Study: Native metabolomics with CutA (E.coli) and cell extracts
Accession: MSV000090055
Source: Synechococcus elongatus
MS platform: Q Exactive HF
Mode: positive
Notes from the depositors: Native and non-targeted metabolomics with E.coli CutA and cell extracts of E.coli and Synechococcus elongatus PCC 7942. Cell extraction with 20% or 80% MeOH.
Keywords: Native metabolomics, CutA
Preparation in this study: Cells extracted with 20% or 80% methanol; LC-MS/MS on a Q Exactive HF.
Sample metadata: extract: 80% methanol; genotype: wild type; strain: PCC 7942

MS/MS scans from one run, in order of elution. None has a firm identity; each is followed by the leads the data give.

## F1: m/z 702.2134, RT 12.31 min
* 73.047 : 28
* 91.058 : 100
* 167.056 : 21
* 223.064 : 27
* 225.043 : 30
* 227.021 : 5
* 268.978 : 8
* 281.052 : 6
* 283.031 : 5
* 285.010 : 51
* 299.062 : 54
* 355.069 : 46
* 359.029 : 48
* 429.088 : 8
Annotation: Likely siloxane background ion.

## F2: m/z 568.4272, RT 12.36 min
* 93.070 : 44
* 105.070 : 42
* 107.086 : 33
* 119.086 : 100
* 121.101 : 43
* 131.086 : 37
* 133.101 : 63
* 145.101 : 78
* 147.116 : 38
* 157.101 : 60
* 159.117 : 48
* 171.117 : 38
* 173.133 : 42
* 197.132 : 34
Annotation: Small ions: 173.133 C13H17+, 171.117 C13H15+, 159.117 C12H15+, 145.101 C11H13+, 133.101 C10H13+, 131.086 C10H11+, 121.101 C9H13+, 119.086 C9H11+, 107.086 C8H11+, 105.070 C8H9+, 93.070 C7H9+.

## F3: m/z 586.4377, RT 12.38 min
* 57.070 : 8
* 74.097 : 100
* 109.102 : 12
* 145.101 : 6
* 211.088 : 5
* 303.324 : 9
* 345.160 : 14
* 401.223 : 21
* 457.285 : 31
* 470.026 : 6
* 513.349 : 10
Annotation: Small ions: 145.101 C11H13+, 109.102 C8H13+, 74.097 C4H12N+, 57.070 C4H9+.

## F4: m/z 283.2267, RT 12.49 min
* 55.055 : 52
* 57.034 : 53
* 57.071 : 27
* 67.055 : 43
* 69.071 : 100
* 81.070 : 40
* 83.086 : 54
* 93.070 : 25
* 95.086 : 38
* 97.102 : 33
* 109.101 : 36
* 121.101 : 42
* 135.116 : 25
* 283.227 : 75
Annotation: Ion C17H31O3+, likely [M+H-H2O]+ of C17H32O4; structure open. Class: Glycerolipids.
Peak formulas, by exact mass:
- 55.055 = C4H7+
- 57.034 = C3H5O+
- 57.071 = C4H9+
- 67.055 = C5H7+
- 69.071 = C5H9+
- 81.070 = C6H9+
- 83.086 = C6H11+
- 93.070 = C7H9+ (C10H22O3 lost)
- 95.086 = C7H11+ (C10H20O3 lost)
- 97.102 = C7H13+ (C10H18O3 lost)
- 109.101 = C8H13+ (C9H18O3 lost)
- 121.101 = C9H13+ (C8H18O3 lost)
- 135.116 = C10H15+ (C7H16O3 lost)
- 283.227 = C17H31O3+ precursor

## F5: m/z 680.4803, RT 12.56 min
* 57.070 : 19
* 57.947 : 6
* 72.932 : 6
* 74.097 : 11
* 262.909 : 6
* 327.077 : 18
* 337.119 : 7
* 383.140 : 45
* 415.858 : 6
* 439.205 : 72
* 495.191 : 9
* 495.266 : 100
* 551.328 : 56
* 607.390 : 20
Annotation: Tentatively Tris(2,4-di-tert-butylphenyl)phosphate, CC(C)(C)c1ccc(OP(=O)(Oc2ccc(C(C)(C)C)cc2C(C)(C)C)Oc2ccc(C(C)(C)C)cc2C(C)(C)C)c(C(C)(C)C)c1 (C42H63O4P, [M+NH4]+). Class: Organic phosphoric acids and derivatives.
Candidates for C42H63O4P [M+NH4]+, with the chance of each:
- Tris(2,4-di-tert-butylphenyl)phosphate, CC(C)(C)c1ccc(OP(=O)(Oc2ccc(C(C)(C)C)cc2C(C)(C)C)Oc2ccc(C(C)(C)C)cc2C(C)(C)C)c(C(C)(C)C)c1 60%
- not listed 40%
Peak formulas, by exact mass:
- 57.070 = C4H9+
- 439.205 = C26H32O4P+
- 495.266 = C30H40O4P+ (C12H27N lost)

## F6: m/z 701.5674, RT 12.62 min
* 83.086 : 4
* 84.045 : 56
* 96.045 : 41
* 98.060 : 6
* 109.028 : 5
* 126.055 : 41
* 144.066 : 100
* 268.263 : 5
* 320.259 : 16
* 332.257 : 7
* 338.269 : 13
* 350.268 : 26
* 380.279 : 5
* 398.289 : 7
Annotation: Candidate ion formulas, none certain: C39H77N2O8+, score 0.76. Assuming C39H77N2O8+: fragments: 380.279 C22H38NO4+, 338.269 C20H36NO3+, 320.259 C20H34NO2+, 268.263 C17H34NO+, 144.066 C6H10NO3+, 126.055 C6H8NO2+, 109.028 C6H5O2+, 98.060 C5H8NO+, 96.045 C5H6NO+, 84.045 C4H6NO+, 83.086 C6H11+.

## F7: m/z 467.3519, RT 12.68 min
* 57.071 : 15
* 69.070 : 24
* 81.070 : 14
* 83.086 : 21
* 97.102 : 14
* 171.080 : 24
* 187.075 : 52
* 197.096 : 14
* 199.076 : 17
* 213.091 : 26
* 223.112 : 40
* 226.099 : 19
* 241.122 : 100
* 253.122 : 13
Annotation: Ion C31H47O3+, likely [M+H]+ of C31H46O3; structure open. Class: Prenol lipids.
Candidates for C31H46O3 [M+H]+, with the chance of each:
- Phytonadione epoxide, (E,2S,3R)-, CC(=CCC12OC1(C)C(=O)c1ccccc1C2=O)CCCC(C)CCCC(C)CCCC(C)C 18%
- omega-hydroxyphylloquinone, CC(=CCC1=C(C)C(=O)c2ccccc2C1=O)CCCC(C)CCCC(C)CCCC(C)CO 9%
- CC(=CCC1=C(C)C(=O)c2ccccc2C1=O)CC(O)CC(C)CCCC(C)CCCC(C)C 6%
- not listed 67%
Peak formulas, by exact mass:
- 57.071 = C4H9+
- 69.070 = C5H9+
- 81.070 = C6H9+
- 83.086 = C6H11+
- 97.102 = C7H13+
- 171.080 = C12H11O+
- 187.075 = C12H11O2+
- 197.096 = C14H13O+
- 199.076 = C13H11O2+
- 213.091 = C14H13O2+
- 223.112 = C16H15O+
- 226.099 = C15H14O2+•
- 241.122 = C16H17O2+
- 253.122 = C17H17O2+

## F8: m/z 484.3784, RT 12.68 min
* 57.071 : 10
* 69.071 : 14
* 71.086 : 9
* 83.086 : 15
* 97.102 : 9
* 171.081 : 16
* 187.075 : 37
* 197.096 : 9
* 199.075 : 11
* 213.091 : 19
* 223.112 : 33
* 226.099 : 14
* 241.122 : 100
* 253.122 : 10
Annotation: Ion C31H50NO3+, likely [M+NH4]+ of C31H46O3; structure open. Class: Prenol lipids.
Candidates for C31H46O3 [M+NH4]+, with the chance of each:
- omega-hydroxyphylloquinone, CC(=CCC1=C(C)C(=O)c2ccccc2C1=O)CCCC(C)CCCC(C)CCCC(C)CO 11%
- Phytonadione epoxide, (E,2S,3R)-, CC(=CCC12OC1(C)C(=O)c1ccccc1C2=O)CCCC(C)CCCC(C)CCCC(C)C 11%
- CC(=CCC1=C(C)C(=O)c2ccccc2C1=O)CC(O)CC(C)CCCC(C)CCCC(C)C 4%
- CC1=C(CC2OC2(C)CCCC(C)CCCC(C)CCCC(C)C)C(=O)c2ccccc2C1=O 3%
- not listed 71%
Peak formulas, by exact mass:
- 57.071 = C4H9+
- 69.071 = C5H9+
- 71.086 = C5H11+
- 83.086 = C6H11+
- 97.102 = C7H13+
- 171.081 = C12H11O+
- 187.075 = C12H11O2+
- 197.096 = C14H13O+
- 199.075 = C13H11O2+
- 213.091 = C14H13O2+
- 223.112 = C16H15O+
- 226.099 = C15H14O2+•
- 241.122 = C16H17O2+
- 253.122 = C17H17O2+

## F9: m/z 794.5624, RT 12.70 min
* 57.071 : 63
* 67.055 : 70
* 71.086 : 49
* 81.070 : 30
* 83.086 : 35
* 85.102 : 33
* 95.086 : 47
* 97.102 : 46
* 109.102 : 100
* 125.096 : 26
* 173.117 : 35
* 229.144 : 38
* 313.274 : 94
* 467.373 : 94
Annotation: Small ions: 173.117 C9H17O3+, 125.096 C8H13O+, 109.102 C8H13+, 97.102 C7H13+, 95.086 C7H11+, 85.102 C6H13+, 83.086 C6H11+, 81.070 C6H9+.

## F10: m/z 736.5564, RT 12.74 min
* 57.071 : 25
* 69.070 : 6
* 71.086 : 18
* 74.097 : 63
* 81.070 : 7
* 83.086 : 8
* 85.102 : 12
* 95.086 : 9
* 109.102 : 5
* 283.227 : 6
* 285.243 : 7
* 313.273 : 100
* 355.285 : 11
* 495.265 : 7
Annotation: Small ions: 109.102 C8H13+, 95.086 C7H11+, 85.102 C6H13+, 83.086 C6H11+, 81.070 C6H9+, 74.097 C4H12N+, 71.086 C5H11+, 69.070 C5H9+.

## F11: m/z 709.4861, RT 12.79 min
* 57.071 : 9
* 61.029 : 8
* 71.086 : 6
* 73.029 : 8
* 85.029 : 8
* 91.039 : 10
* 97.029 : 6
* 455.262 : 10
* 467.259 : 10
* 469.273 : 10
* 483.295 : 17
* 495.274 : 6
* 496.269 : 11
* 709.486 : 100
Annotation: Small ions: 97.029 C5H5O2+, 91.039 C3H7O3+, 85.029 C4H5O2+, 61.029 C2H5O2+.

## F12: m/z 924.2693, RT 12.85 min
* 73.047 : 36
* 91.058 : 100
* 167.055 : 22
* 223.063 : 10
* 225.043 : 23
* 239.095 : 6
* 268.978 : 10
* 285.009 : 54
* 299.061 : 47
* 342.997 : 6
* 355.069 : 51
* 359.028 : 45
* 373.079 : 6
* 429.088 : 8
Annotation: Likely siloxane background ion.

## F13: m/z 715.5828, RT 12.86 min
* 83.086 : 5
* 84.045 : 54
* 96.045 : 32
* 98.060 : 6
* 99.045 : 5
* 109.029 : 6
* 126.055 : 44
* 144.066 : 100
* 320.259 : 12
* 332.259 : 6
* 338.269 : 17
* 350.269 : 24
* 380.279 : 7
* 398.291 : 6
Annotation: Candidate ion formulas, none certain: C40H79N2O8+, score 0.59. Assuming C40H79N2O8+: assigned ions: 398.291 C22H40NO5+, 350.269 C21H36NO3+, 332.259 C21H34NO2+, 320.259 C20H34NO2+, 144.066 C6H10NO3+, 126.055 C6H8NO2+, 109.029 C6H5O2+, 99.045 C5H7O2+, 98.060 C5H8NO+, 96.045 C5H6NO+, 84.045 C4H6NO+, 83.086 C6H11+.

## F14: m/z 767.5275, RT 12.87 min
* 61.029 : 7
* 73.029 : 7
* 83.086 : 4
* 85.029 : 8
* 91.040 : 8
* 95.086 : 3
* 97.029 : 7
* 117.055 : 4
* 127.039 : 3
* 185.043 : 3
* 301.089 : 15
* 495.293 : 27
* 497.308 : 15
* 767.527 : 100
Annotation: Small ions: 127.039 C6H7O3+, 117.055 C5H9O3+, 97.029 C5H5O2+, 95.086 C7H11+, 91.040 C3H7O3+, 85.029 C4H5O2+, 83.086 C6H11+, 73.029 C3H5O2+.

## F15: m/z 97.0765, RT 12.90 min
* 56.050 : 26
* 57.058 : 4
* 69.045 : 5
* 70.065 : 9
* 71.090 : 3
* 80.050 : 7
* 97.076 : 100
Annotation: Losses from the precursor: NH3 to 80.050, HCN to 70.065, C2H4 to 69.045. Small ions: 80.050 C5H6N+, 70.065 C4H8N+, 69.045 C3H5N2+. Possible markers: 70.065 (proline immonium).

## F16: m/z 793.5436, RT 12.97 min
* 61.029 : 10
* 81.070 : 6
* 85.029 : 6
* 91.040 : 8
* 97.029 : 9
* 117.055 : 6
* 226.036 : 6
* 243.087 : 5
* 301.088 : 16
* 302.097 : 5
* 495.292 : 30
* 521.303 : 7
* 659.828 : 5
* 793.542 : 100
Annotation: Small ions: 117.055 C5H9O3+, 97.029 C5H5O2+, 91.040 C3H7O3+, 85.029 C4H5O2+, 81.070 C6H9+, 61.029 C2H5O2+.

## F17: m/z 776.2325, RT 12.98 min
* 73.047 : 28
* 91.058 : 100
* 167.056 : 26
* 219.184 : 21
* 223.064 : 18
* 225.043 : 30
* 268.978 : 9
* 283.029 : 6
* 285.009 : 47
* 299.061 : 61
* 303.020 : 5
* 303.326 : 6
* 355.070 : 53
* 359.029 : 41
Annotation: Likely siloxane background ion.

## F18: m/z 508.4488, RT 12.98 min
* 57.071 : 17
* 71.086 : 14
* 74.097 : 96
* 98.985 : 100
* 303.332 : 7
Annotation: Small ions: 74.097 C4H12N+, 71.086 C5H11+.

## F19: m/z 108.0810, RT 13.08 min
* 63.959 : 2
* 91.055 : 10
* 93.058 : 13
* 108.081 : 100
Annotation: Ion C7H10N+, likely [M+H]+ of C7H9N; structure open.
Candidates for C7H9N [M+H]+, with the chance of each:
- o-Toluidine, Cc1ccccc1N 15%
- 4-Methylaniline, Cc1ccc(N)cc1 11%
- not listed 74%
Peak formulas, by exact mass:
- 91.055 = C7H7+ (NH3 lost)
- 93.058 = C6H7N+•
- 108.081 = C7H10N+ precursor

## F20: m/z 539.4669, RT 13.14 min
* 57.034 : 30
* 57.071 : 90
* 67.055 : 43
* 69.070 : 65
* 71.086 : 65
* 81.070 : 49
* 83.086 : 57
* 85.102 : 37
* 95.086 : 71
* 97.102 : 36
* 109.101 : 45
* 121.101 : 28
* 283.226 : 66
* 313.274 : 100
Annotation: Ion C33H63O5+, likely [M+H]+ of C33H62O5; structure open. Class: Glycerolipids.
Peak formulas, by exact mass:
- 57.034 = C3H5O+
- 57.071 = C4H9+
- 67.055 = C5H7+
- 69.070 = C5H9+
- 71.086 = C5H11+
- 81.070 = C6H9+
- 83.086 = C6H11+
- 85.102 = C6H13+
- 95.086 = C7H11+
- 97.102 = C7H13+
- 109.101 = C8H13+
- 121.101 = C9H13+
- 283.226 = C17H31O3+
- 313.274 = C19H37O3+

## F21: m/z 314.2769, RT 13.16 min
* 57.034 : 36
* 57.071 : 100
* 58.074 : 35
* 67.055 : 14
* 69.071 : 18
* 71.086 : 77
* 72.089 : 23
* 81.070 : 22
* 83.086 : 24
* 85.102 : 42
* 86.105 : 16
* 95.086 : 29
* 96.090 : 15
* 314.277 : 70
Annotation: Tentatively the lipid MG 16:0 (C19H38O4, [M+H-H2O]+). What was isolated is the M+1 isotope of that ion.

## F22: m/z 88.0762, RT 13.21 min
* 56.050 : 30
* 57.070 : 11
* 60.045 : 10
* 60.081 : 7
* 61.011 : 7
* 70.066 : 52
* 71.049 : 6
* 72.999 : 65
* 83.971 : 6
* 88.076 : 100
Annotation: Losses from the precursor: H2O to 70.066, CO to 60.081, C2H4 to 60.045, CH4O to 56.050. Small ions: 71.049 C4H7O+, 70.066 C4H8N+, 60.081 C3H10N+, 57.070 C4H9+. Possible markers: 70.066 (proline immonium).

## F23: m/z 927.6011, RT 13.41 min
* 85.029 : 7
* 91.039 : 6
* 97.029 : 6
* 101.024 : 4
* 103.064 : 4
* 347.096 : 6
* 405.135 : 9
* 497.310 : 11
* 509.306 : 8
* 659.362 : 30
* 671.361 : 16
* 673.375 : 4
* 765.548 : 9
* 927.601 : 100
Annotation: Small ions: 101.024 C4H5O3+, 97.029 C5H5O2+, 91.039 C3H7O3+, 85.029 C4H5O2+.

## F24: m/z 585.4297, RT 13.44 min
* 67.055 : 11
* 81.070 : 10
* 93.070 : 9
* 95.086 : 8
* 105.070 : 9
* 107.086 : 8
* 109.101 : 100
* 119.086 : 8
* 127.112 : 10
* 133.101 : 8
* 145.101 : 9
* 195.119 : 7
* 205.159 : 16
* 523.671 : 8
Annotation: Ion C40H57O3+, likely [M+H]+ of C40H56O3; structure open. Class: Prenol lipids.
Candidates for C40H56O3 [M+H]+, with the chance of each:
- CC(=O)CCCC(C)(C)C(=O)C=CC(C)=CC=CC(C)=CC=CC=C(C)C=CC=C(C)C=CC12OC1(C)CCCC2(C)C 8%
- CC(C#CC1=C(C)CC(O)CC1(C)C)=CCCC(C)=CC=CC=C(C)C=CC=C(C)C=CC12OC1(C)CC(O)CC2(C)C 7%
- capsanthin, CC(C=CC=C(C)C=CC(=O)C1(C)CC(O)CC1(C)C)=CC=CC=C(C)C=CC=C(C)C=CC1=C(C)CC(O)CC1(C)C 5%
- not listed 80%
Peak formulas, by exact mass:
- 67.055 = C5H7+
- 81.070 = C6H9+
- 93.070 = C7H9+
- 95.086 = C7H11+
- 105.070 = C8H9+
- 107.086 = C8H11+
- 109.101 = C8H13+
- 119.086 = C9H11+
- 127.112 = C8H15O+
- 133.101 = C10H13+
- 145.101 = C11H13+
- 205.159 = C14H21O+

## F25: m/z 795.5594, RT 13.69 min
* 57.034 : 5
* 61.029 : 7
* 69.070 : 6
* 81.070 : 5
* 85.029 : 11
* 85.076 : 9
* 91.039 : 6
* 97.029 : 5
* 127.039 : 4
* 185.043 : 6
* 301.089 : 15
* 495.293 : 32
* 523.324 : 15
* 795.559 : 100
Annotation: Small ions: 127.039 C6H7O3+, 97.029 C5H5O2+, 91.039 C3H7O3+, 85.076 C4H9N2+, 85.029 C4H5O2+, 81.070 C6H9+, 69.070 C5H9+.

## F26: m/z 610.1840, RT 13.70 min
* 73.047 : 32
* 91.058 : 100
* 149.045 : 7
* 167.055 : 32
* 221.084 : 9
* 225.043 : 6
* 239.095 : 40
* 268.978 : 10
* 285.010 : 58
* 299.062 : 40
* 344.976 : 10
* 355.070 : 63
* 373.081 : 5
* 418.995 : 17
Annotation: Likely siloxane background ion.

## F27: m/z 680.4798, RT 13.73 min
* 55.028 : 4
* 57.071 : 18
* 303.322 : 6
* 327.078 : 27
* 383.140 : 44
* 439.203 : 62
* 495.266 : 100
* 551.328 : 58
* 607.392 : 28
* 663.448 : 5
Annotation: Tentatively Tris(2,4-di-tert-butylphenyl)phosphate, CC(C)(C)c1ccc(OP(=O)(Oc2ccc(C(C)(C)C)cc2C(C)(C)C)Oc2ccc(C(C)(C)C)cc2C(C)(C)C)c(C(C)(C)C)c1 (C42H63O4P, [M+NH4]+). Class: Organic phosphoric acids and derivatives.
Candidates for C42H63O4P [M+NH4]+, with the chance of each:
- Tris(2,4-di-tert-butylphenyl)phosphate, CC(C)(C)c1ccc(OP(=O)(Oc2ccc(C(C)(C)C)cc2C(C)(C)C)Oc2ccc(C(C)(C)C)cc2C(C)(C)C)c(C(C)(C)C)c1 61%
- not listed 39%
Peak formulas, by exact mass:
- 57.071 = C4H9+
- 327.078 = C18H16O4P+
- 439.203 = C26H32O4P+
- 495.266 = C30H40O4P+ (C12H27N lost)
- 607.392 = C38H56O4P+ (C4H11N lost)

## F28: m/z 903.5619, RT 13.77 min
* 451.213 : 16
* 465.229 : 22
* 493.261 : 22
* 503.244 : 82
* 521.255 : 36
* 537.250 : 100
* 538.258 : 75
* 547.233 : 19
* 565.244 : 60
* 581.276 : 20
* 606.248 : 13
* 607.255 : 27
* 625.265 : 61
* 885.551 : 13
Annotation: Ion C55H75N4O7+, likely [M+H]+ of C55H74N4O7; structure open. Class: Tetrapyrroles and derivatives.
Candidates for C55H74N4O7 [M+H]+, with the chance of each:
- C=Cc1c(C)c2cc3nc(c4c5nc(cc6[nH]c(cc1[nH]2)c(C)c6CC)C(C)=C5C(=O)OC4(O)C(=O)OC)C(CCC(=O)OCC=C(C)CCCC(C)CCCC(C)CCCC(C)C)C3C 36%
- not listed 64%
Peak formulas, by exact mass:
- 503.244 = C31H35O6+
- 537.250 = C32H33N4O4+
- 538.258 = C29H36N3O7+
- 547.233 = C30H33N3O7+•
- 581.276 = C34H37N4O5+
- 606.248 = C35H34N4O6+•

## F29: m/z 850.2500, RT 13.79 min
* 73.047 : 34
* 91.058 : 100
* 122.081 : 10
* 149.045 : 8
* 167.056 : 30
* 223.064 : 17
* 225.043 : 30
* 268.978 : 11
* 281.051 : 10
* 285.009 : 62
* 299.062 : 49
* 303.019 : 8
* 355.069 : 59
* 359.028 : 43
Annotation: Likely siloxane background ion.
